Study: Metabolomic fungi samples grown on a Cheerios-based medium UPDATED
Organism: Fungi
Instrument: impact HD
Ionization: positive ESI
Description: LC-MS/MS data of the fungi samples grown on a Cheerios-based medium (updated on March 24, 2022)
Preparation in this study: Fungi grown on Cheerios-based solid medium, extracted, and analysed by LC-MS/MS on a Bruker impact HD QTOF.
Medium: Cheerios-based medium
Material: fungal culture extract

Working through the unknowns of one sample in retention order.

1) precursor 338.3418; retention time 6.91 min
69.0699/500 [C5H9+];81.0702/539 [C6H9+];83.0850/979 [C6H11+];93.0689/400 [C7H9+];95.0854/717 [C7H11+];97.0644/767 [C6H9O+];97.1004/1000 [C7H13+];100.0755/711 [C5H10NO+];107.0852/747 [C8H11+];109.1012/445 [C8H13+];111.0803/707 [C7H11O+];111.1161/446 [C8H15+];114.0909/583 [C6H12NO+];121.1011/774 [C9H13+];125.0958/603 [C8H13O+];128.1063/590 [C7H14NO+];135.1159/905 [C10H15+];142.1217/438 [C8H16NO+];149.1330/742 [C11H17+];256.2633/473 [C16H34NO+ (loss of C6H10)];321.3170/500;338.3416/848 [C22H44NO+ (precursor)]
ID: Likely formula C22H43NO ([M+H]+, ion C22H44NO+).

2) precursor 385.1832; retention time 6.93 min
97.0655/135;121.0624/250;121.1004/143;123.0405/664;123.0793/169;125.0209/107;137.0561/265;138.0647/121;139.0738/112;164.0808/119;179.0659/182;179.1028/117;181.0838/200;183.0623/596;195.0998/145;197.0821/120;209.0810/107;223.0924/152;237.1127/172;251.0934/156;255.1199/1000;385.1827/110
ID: Fragments with one fitting formula: 121.1004 C9H13+. No confident formula. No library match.

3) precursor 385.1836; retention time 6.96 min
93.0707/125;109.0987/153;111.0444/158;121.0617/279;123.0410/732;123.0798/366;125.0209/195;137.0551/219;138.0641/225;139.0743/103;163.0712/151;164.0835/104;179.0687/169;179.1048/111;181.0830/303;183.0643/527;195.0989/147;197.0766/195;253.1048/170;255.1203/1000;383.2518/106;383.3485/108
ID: Formula candidates: C17H30NaO8+ 0.19. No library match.

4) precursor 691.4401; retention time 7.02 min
123.0413/32;205.0840/73;223.0967/38 [C12H15O4+];233.0815/57;251.0915/244 [C13H15O5+];252.0929/42;255.1216/26 [C13H19O5+];269.1017/182 [C13H17O6+];307.1553/25;325.1646/32 [C17H25O6+];329.1581/27 [C16H25O7+];387.1950/22;407.1699/21;519.2906/60 [C27H44NaO8+];579.3111/61 [C29H48NaO10+];580.3198/22;628.4516/21;631.4175/161;632.4218/59;688.4757/176;689.4823/97;691.4397/1000 [C37H64NaO10+ (precursor)]
ID: Likely formula C37H64O10 ([M+Na]+, ion C37H64NaO10+).

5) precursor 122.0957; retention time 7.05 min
77.0385/87 [C6H5+ (loss of C2H7N)];79.0540/151 [C6H7+ (loss of C2H5N)];80.0578/16;81.0707/43;94.0668/24;95.0495/15;105.0454/78;106.0651/265 [C7H8N+ (loss of CH4)];107.0720/233 [C7H9N+•];108.0777/32;120.0797/93;122.0959/1000 [C8H12N+ (precursor)]
ID: Likely formula C8H11N ([M+H]+, ion C8H12N+).
Structure candidates for C8H11N [M+H]+, most likely first: 2,4,6-Trimethylpyridine, Cc1cc(C)nc(C)c1 0.21; 3,5-Xylidine, Cc1cc(C)cc(N)c1 0.04; 2,3-Xylidine, Cc1cccc(N)c1C 0.03; 2,4-Dimethylaniline, Cc1ccc(N)c(C)c1 0.03; not listed 0.69

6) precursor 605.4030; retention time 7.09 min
161.0593/48 [C10H9O2+];179.0706/54 [C10H11O3+];189.0546/25 [C11H9O3+];197.0799/31 [C10H13O4+];207.0654/115 [C11H11O4+];225.0755/360 [C11H13O5+];226.0787/54;281.1385/16 [C15H21O5+];321.1308/33 [C15H22NaO6+];329.1593/15 [C16H25O7+];381.1519/18 [C17H26NaO8+];433.2571/98;434.2618/29;489.3158/23 [C27H46NaO6+];490.3180/23;493.2769/119 [C25H42NaO8+];494.2839/35;545.3809/224 [C31H54NaO6+ (loss of C2H4O2)];546.3840/77;602.4373/54;603.4472/41;605.4026/1000 [C33H58NaO8+ (precursor)]
ID: Ion formula probably C33H58NaO8+.

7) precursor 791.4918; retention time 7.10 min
661.3550/6 [C34H54NaO11+];735.4272/53 [C38H64NaO12+ (loss of C4H8)];736.4324/22;737.4348/5;791.4917/1000 [C42H72NaO12+ (precursor)]
ID: Ion formula probably C42H72NaO12+. A better scan would help confirm this.

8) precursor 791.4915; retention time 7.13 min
123.0405/7;407.2382/5 [C21H36NaO6+];661.3553/7 [C34H54NaO11+];735.4293/47 [C38H64NaO12+ (loss of C4H8)];736.4324/16;737.4382/6;787.5182/8;788.5235/19;789.5284/8;791.4919/1000 [C42H72NaO12+ (precursor)]
ID: Ion formula probably C42H72NaO12+. A better scan would help confirm this.

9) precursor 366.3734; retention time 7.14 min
284.2949/1000 [C18H38NO+ (loss of C6H10)];285.2979/190;366.3730/240 [C24H48NO+ (precursor)]
ID: Tentatively N-cyclohexyloctadecanamide, CCCCCCCCCCCCCCCCCC(=O)NC1CCCCC1 or a related isomer (C24H47NO, [M+H]+).
Structure candidates for C24H47NO [M+H]+, most likely first: N-cyclohexyloctadecanamide, CCCCCCCCCCCCCCCCCC(=O)NC1CCCCC1 0.66; not listed 0.34

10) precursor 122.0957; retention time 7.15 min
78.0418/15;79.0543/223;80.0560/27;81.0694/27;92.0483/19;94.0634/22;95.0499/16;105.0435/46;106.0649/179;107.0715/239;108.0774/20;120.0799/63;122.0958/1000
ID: Fragments with one fitting formula: 120.0799 C8H10N+, 106.0649 C7H8N+, 81.0694 C6H9+, 79.0543 C6H7+. No confident formula. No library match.

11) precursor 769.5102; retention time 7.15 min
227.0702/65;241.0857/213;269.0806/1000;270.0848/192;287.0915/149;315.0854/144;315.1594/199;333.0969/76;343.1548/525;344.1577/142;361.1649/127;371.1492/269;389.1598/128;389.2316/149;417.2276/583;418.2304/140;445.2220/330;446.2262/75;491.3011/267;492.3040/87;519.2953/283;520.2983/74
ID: Ion formula probably C42H73O12+. This ion alone may not settle the call.

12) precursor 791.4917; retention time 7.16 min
661.3534/8 [C34H54NaO11+];735.4279/43 [C38H64NaO12+ (loss of C4H8)];736.4329/21;788.5414/7;791.4911/1000 [C42H72NaO12+ (precursor)]
ID: Ion formula probably C42H72NaO12+. A better scan would help confirm this.

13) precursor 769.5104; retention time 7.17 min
241.0853/195 [C15H13O3+];259.0959/70 [C15H15O4+];269.0808/1000 [C16H13O4+];270.0842/188;287.0914/176 [C16H15O5+];315.0855/129 [C17H15O6+];315.1581/237 [C19H23O4+];333.0962/93 [C17H17O7+];343.1538/557 [C20H23O5+];344.1572/108;361.1620/134;371.1490/251 [C21H23O6+];372.1512/69;389.1583/105 [C21H25O7+];389.2323/154 [C23H33O5+];417.2274/591;418.2307/138;445.2217/303;446.2257/93;491.3009/290;519.2957/267;767.4739/113
ID: Ion formula probably C42H73O12+. This ion alone may not settle the call.

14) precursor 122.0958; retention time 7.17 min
77.0383/54 [C6H5+ (loss of C2H7N)];78.0366/14;79.0541/199 [C6H7+ (loss of C2H5N)];80.0583/20;81.0555/19;81.0684/17;95.0494/44;105.0454/48;106.0650/226 [C7H8N+ (loss of CH4)];107.0721/230 [C7H9N+•];120.0805/82;122.0953/1000 [C8H12N+ (precursor)]
ID: Likely formula C8H11N ([M+H]+, ion C8H12N+).
Structure candidates for C8H11N [M+H]+, most likely first: 2,4,6-Trimethylpyridine, Cc1cc(C)nc(C)c1 0.21; 3,5-Xylidine, Cc1cc(C)cc(N)c1 0.04; 2,3-Xylidine, Cc1cccc(N)c1C 0.03; 2,4-Dimethylaniline, Cc1ccc(N)c(C)c1 0.03; not listed 0.69

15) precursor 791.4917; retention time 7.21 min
123.0406/68;137.0582/79;181.0840/95;197.0786/82 [C8H14NaO4+];209.0746/46;223.0941/44 [C10H16NaO4+];237.1098/55 [C11H18NaO4+];255.1176/54;267.1211/48 [C14H19O5+];293.1703/61;295.1158/57;295.1537/115 [C16H23O5+];305.1288/44;309.1363/43;329.1560/58 [C14H26NaO7+];403.1899/57 [C26H27O4+];519.3641/267 [C29H52NaO6+];520.3690/74;735.4249/61 [C38H64NaO12+ (loss of C4H8)];788.5414/89;789.5461/50;791.4905/1000 [C42H72NaO12+ (precursor)]
ID: Ion formula probably C42H72NaO12+. A better scan would help confirm this.

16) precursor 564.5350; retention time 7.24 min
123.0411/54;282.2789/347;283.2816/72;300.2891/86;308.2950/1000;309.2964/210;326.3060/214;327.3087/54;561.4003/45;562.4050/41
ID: Likely formula C36H69NO3 ([M+H]+, ion C36H70NO3+).

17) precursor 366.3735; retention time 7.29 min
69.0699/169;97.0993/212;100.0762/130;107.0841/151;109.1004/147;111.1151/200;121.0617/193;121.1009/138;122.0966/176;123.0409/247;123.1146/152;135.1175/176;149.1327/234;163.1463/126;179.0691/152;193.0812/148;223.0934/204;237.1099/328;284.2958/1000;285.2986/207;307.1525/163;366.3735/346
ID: Ion formula probably C24H48NO+. A better scan would help confirm this.

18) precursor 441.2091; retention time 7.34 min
121.0620/421 [C6H10NaO+];122.0965/319;123.0417/1000;137.0573/689 [C6H10NaO2+];177.0886/249 [C9H14NaO2+];179.0682/307 [C8H12NaO3+];179.1048/267;181.0841/724;193.0841/387;195.1005/278 [C11H15O3+];197.0786/483 [C8H14NaO4+];209.0775/378;221.1141/254 [C11H18NaO3+];223.0937/283 [C10H16NaO4+];235.1304/337 [C12H20NaO3+];237.1087/429 [C11H18NaO4+];251.1248/493 [C12H20NaO4+];253.1062/289 [C13H17O5+];255.1196/453 [C11H20NaO5+];267.1190/393 [C12H20NaO5+];325.1625/262;439.2285/301
ID: Likely formula C20H34O9 ([M+Na]+, ion C20H34NaO9+). A better scan would help confirm this.

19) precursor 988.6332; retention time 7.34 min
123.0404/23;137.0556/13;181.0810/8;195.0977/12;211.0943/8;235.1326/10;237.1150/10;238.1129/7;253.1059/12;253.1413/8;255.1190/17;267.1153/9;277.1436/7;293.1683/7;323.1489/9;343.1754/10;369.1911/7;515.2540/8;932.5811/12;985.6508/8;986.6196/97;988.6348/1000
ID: No confident formula. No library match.

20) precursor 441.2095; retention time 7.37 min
121.0628/232 [C6H10NaO+];123.0411/1000;137.0554/343;139.0762/168;177.0894/201;179.0670/182 [C8H12NaO3+];181.0830/683 [C8H14NaO3+];183.0625/187 [C7H12NaO4+];193.0836/218 [C9H14NaO3+];195.0997/253;197.0765/361;209.0769/225;237.1086/413 [C11H18NaO4+];237.1464/194 [C12H22NaO3+];251.1258/513;253.1039/254 [C11H18NaO5+];253.1416/220;255.1193/271 [C11H20NaO5+];267.1178/246;307.1454/162;311.1432/198;439.2298/206
ID: Likely formula C20H34O9 ([M+Na]+, ion C20H34NaO9+). A better scan would help confirm this.

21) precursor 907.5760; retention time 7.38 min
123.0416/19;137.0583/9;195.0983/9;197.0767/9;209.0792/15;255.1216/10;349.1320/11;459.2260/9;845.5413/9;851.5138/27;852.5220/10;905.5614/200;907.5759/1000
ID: Ion formula probably C48H84NaO14+. A better scan would help confirm this.

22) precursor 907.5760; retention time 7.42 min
123.0418/12;137.0548/13;181.0814/9;195.1006/12 [C11H15O3+];197.0801/12 [C10H13O4+];204.1412/6;209.0763/9;211.0945/7;223.0929/8 [C10H16NaO4+];235.1325/10 [C14H19O3+];239.0856/7 [C19H11+];295.1536/7 [C16H23O5+];343.1724/7 [C15H28NaO7+];349.1297/10;443.2192/8;459.2216/12 [C22H35O10+];777.4381/7 [C40H66NaO13+];851.5095/21 [C44H76NaO14+ (loss of C4H8)];852.5157/18 [C44H77NaO14+•];904.6118/7;905.5674/45;907.5764/1000 [C48H84NaO14+ (precursor)]
ID: Ion formula probably C48H84NaO14+.
Structure candidates for C48H84O14 [M+Na]+, most likely first: CCC1OC(C2(C)CC(C)C(O)(C3(C)CCC(C(OC)C4(O)OC(CC5(O)OC(C(C)C(O)CC6CCC(C)C(C(C)C(=O)O)O6)CCC5C)C(C)CC4C)O3)O2)CCC1(C)O 0.22; Alborixin, CCC1OC(C2(C)CC(C)C(O)(C3(C)CCC(C(O)C4(O)OC(CC5(O)OC(C(C)C(O)CC6OC(C(C)C(=O)O)C(C)CC6C)CCC5C)C(C)CC4C)O3)O2)CCC1(C)O 0.10; not listed 0.68
